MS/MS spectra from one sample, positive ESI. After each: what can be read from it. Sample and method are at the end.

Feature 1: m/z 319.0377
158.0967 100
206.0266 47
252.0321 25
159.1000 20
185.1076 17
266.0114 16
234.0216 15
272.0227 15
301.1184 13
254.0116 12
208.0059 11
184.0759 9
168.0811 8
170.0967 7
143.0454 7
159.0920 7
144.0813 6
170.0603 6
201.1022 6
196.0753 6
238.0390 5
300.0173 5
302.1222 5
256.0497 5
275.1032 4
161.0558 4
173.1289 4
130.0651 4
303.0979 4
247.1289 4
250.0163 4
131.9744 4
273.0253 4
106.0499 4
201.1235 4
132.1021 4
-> Fragments with one fitting formula: 144.0813 C10H10N+. No formula scored well. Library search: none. Observed at 77 s.

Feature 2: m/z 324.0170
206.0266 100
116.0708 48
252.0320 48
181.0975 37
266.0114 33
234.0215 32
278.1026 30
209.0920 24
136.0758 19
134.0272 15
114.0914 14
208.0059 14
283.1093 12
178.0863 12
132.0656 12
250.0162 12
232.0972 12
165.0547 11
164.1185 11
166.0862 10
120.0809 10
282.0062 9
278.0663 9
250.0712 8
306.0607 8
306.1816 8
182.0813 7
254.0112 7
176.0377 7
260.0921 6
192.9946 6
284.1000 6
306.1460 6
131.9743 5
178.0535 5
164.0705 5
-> Mass differences fit C2H2O3 to 250.0162. Fragments with one fitting formula: 120.0809 C8H10N+, 116.0708 C5H10NO2+, 114.0914 C6H12NO+. Ranked ion formulas (unconfirmed): C13H10NO7S+ 0.30. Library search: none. Observed at 78 s.

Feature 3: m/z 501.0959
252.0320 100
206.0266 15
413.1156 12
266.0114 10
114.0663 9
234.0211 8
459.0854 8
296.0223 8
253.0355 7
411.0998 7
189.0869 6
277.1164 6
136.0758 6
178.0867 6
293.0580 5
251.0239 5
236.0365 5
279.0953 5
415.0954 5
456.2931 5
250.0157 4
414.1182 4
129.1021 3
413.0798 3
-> Fragments with one fitting formula: 136.0758 C8H10NO+, 114.0663 C4H8N3O+. No formula scored well. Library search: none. Observed at 80 s.

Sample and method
Sample origin: Chitinophaga sp. YR627
MS platform: Q Exactive
Preparation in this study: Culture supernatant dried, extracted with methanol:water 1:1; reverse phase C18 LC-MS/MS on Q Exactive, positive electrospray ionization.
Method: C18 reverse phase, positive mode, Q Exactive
Material: culture supernatant
Extract: methanol-water (1:1)
Strain: Chitinophaga sp. YR627
Medium: R2A
Project: Populus trees 153 microbial isolates
